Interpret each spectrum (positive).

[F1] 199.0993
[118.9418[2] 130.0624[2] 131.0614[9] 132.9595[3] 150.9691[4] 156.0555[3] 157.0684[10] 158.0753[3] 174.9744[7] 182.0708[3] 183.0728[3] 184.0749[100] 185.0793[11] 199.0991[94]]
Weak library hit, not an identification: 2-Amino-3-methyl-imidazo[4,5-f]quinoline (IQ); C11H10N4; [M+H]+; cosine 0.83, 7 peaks. Tentative formulas, best first: C11H11N4+, score 0.89. Top candidate: [M+H]+ of C11H10N4. Small ions: 131.0614 C8H7N2+. RT = 1.9 min

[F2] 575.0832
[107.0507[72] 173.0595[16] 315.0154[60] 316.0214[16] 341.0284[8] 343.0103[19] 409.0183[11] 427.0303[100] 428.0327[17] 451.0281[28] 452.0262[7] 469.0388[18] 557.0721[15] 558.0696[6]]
Losses from the precursor: H2O to 557.0721. Small ions: 107.0507 C7H7O+. RT = 3.5 min

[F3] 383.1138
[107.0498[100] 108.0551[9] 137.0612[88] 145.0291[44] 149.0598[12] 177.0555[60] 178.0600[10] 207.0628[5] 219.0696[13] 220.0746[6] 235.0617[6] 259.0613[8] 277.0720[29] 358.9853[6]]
Ion formula probably C21H19O7+. A better scan would help confirm this. RT = 3.5 min.
Possible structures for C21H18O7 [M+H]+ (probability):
- COc1cc(C=CC(=O)C(=O)C(=O)C=Cc2ccc(O)c(OC)c2)ccc1O 24%
- none of these 76%
Peaks:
- 107.0498 C7H7O+
- 137.0612 C8H9O2+
- 145.0291 C9H5O2+
- 177.0555 C10H9O3+
- 235.0617 C12H11O5+ loss of C9H8O2
- 259.0613 C14H11O5+ loss of C7H8O2
- 277.0720 C14H13O6+ loss of C7H6O

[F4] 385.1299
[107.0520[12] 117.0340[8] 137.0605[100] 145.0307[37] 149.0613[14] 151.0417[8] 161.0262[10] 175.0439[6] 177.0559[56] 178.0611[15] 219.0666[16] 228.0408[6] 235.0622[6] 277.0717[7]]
Unassigned. RT = 3.5 min

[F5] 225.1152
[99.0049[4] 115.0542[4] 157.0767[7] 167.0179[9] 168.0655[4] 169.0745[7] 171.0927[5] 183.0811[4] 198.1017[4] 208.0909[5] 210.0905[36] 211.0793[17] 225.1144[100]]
Tentatively PHIP, Cn1c(N)nc2ncc(-c3ccccc3)cc21 (C13H12N4, [M+H]+). RT = 3.5 min.
Possible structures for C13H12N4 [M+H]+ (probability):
- PHIP, Cn1c(N)nc2ncc(-c3ccccc3)cc21 64%
- none of these 36%
Peaks:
- 115.0542 C9H7+ loss of C4H6N4
- 157.0767 C10H9N2+ loss of C3H4N2
- 171.0927 C11H11N2+ loss of C2H2N2
- 183.0811 C11H9N3+•
- 210.0905 C12H10N4+•
- 225.1144 precursor

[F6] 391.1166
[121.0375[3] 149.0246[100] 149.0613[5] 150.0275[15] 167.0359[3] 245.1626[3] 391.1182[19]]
Ion formula probably C21H20NaO6+. RT = 3.8 min.
Peaks:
- 149.0246 C8H5O3+
- 149.0613 C9H9O2+
- 391.1182 precursor

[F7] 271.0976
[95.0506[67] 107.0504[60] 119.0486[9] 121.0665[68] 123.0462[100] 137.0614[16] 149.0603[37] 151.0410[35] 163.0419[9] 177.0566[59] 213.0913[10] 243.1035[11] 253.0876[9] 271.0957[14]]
C16H15O4+; most likely C16H14O4 as [M+H]+. No structure assigned. Class: Isoflavonoids. RT = 3.9 min.
Possible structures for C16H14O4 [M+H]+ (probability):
- 3-(4-hydroxyphenyl)-7-methoxy-2,3-dihydrochromen-4-one, COc1ccc2c(c1)OCC(c1ccc(O)cc1)C2=O (in silico) 7%
- Cc1c(O)ccc2c1OCC(c1ccc(O)cc1)C2=O 6%
- Cc1cc(O)cc2c1C(=O)C(c1ccc(O)cc1)CO2 4%
- 4-(7,8-dihydro-6H-[1,3]dioxolo[4,5-g]chromen-7-yl)phenol, Oc1ccc(C2COc3cc4c(cc3C2)OCO4)cc1 4%
- none of these 79%
Peaks:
- 95.0506 C6H7O+ loss of C10H8O3
- 107.0504 C7H7O+ loss of C9H8O3
- 121.0665 C8H9O+ loss of C8H6O3
- 137.0614 C8H9O2+ loss of C8H6O2
- 149.0603 C9H9O2+ loss of C7H6O2
- 151.0410 C8H7O3+ loss of C8H8O
- 177.0566 C10H9O3+ loss of C6H6O
- 243.1035 C15H15O3+ loss of CO
- 253.0876 C16H13O3+ loss of H2O
- 271.0957 precursor

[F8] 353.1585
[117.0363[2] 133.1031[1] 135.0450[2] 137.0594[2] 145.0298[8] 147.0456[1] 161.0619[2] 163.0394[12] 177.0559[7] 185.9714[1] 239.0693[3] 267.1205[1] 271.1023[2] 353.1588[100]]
Small ions: 133.1031 C10H13+. RT = 4.1 min

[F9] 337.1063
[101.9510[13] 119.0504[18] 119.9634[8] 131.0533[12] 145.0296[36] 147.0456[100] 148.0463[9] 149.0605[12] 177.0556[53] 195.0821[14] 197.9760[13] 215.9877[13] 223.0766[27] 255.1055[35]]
Not annotated. RT = 4.3 min

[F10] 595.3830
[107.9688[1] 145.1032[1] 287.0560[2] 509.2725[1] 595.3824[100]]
Ion formula probably C31H56NaO9+. Another ion of the same compound would help confirm this. RT = 5.4 min.
Peaks:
- 145.1032 C11H13+
- 595.3824 precursor

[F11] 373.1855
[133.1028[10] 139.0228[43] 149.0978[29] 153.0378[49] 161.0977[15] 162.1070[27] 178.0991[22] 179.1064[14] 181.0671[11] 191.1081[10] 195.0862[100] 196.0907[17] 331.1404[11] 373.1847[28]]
Losses from the precursor: C3H6 to 331.1404. Small ions: 149.0978 C10H13O+, 133.1028 C10H13+. RT = 5.6 min

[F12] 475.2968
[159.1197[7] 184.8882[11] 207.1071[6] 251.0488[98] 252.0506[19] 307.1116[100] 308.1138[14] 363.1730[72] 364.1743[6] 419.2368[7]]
C28H44O4P+; most likely C28H43O4P as [M+H]+. No structure assigned. Class: Organic phosphoric acids and derivatives. RT = 6.5 min.
Possible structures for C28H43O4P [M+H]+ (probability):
- bis(2,4-ditert-butylphenyl) hydrogen phosphate, CC(C)(C)c1ccc(OP(=O)(O)Oc2ccc(C(C)(C)C)cc2C(C)(C)C)c(C(C)(C)C)c1 30%
- bis(2,6-ditert-butylphenyl) hydrogen phosphate, CC(C)(C)c1cccc(C(C)(C)C)c1OP(=O)(O)Oc1c(C(C)(C)C)cccc1C(C)(C)C 7%
- CC(C)(C)CC(C)(C)c1ccc(OP(=O)(O)Oc2ccc(C(C)(C)CC(C)(C)C)cc2)cc1 4%
- bis(3,5-ditert-butylphenyl) hydrogen phosphate, CC(C)(C)c1cc(OP(=O)(O)Oc2cc(C(C)(C)C)cc(C(C)(C)C)c2)cc(C(C)(C)C)c1 3%
- none of these 56%
Peaks:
- 251.0488 C12H12O4P+
- 307.1116 C16H20O4P+ loss of C12H24
- 363.1730 C20H28O4P+ loss of C8H16
- 419.2368 C24H36O4P+ loss of C4H8

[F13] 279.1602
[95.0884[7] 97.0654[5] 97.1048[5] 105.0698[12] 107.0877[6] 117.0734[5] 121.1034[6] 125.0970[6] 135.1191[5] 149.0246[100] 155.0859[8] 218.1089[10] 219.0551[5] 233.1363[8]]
C16H23O4+; most likely C16H22O4 as [M+H]+. No structure assigned. Class: Benzene and substituted derivatives. RT = 6.6 min.
Possible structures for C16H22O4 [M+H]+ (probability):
- Dibutyl phthalate, CCCCOC(=O)c1ccccc1C(=O)OCCCC 11%
- Octyl hydrogen phthalate, CCCCCCCCOC(=O)c1ccccc1C(=O)O 3%
- none of these 86%
Peaks:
- 97.0654 C6H9O+ loss of C10H14O3
- 105.0698 C8H9+ loss of C8H14O4
- 125.0970 C8H13O+ loss of C8H10O3
- 149.0246 C8H5O3+ loss of C8H18O

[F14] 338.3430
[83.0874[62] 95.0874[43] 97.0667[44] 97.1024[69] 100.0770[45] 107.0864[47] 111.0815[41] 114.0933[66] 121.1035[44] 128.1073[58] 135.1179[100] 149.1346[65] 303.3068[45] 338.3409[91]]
Losses from the precursor: H2O + NH3 to 303.3068. Small ions: 135.1179 C10H15+, 111.0815 C7H11O+, 107.0864 C8H11+, 100.0770 C5H10NO+, 97.1024 C7H13+. RT = 6.7 min

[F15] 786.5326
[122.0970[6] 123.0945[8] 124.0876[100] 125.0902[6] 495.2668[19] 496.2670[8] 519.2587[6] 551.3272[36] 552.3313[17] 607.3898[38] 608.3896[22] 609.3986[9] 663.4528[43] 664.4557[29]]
Small ions: 124.0876 C6H10N3+, 122.0970 C8H12N+. RT = 7.4 min

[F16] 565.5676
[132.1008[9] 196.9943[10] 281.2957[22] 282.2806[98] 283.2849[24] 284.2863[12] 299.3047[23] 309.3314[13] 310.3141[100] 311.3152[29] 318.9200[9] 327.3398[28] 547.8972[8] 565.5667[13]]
Ion formula probably C36H73N2O2+. This spectrum alone may not be enough to confirm it. RT = 7.5 min.
Possible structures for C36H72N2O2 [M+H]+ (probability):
- N-[2-(hexadecanoylamino)ethyl]octadecanamide, CCCCCCCCCCCCCCCCCC(=O)NCCNC(=O)CCCCCCCCCCCCCCC 8%
- CCCCCCCCCCCCCCCC(=O)NCCN(CC)C(=O)CCCCCCCCCCCCCCC (in silico) 4%
- none of these 88%
Peaks:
- 281.2957 C18H37N2+
- 282.2806 C18H36NO+
- 310.3141 C20H40NO+
- 327.3398 C20H43N2O+
- 565.5667 precursor

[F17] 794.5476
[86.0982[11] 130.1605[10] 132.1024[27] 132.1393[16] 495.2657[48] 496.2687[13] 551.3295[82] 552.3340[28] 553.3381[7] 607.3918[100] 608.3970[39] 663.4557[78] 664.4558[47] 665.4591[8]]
Small ions: 132.1393 C7H18NO+, 130.1605 C8H20N+. RT = 8.1 min

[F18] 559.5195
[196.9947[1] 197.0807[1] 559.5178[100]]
The ion is C34H68N2NaO2+. Another ion of the same compound would help confirm this. RT = 8.5 min

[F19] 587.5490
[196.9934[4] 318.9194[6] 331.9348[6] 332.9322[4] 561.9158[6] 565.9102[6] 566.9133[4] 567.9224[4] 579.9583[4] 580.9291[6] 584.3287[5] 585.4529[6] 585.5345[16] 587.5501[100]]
Reads as inorganic or metal-containing ion. RT = 8.7 min

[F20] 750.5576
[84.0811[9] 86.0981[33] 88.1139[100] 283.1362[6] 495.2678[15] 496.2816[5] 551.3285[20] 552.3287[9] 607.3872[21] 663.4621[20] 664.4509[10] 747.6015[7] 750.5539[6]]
Small ions: 86.0981 C5H12N+, 84.0811 C5H10N+. Commonly read as 86.0981 (leucine or isoleucine immonium), though other structures fit. RT = 8.7 min

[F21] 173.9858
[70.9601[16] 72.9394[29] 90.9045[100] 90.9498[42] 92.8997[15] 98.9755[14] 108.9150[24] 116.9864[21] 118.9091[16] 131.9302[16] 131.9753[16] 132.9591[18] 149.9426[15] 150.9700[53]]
Reads as inorganic or metal-containing ion. RT = 9.5 min

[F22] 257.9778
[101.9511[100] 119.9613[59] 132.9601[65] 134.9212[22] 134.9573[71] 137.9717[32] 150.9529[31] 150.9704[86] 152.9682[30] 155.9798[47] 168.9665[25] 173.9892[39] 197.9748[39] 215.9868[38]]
Reads as inorganic or metal-containing ion. RT = 9.7 min

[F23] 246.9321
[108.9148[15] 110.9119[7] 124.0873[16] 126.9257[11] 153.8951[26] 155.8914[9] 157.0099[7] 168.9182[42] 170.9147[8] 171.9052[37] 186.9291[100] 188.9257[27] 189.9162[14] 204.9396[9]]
Reads as inorganic or metal-containing ion. RT = 9.8 min

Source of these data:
Acquired on: impact HD
Material: mixture of 33 dietary reference standards
Run type: standard
Study: Mixture of 33 substrates commonly found in diet - Stability test
Keywords: chemical standards, food compounds
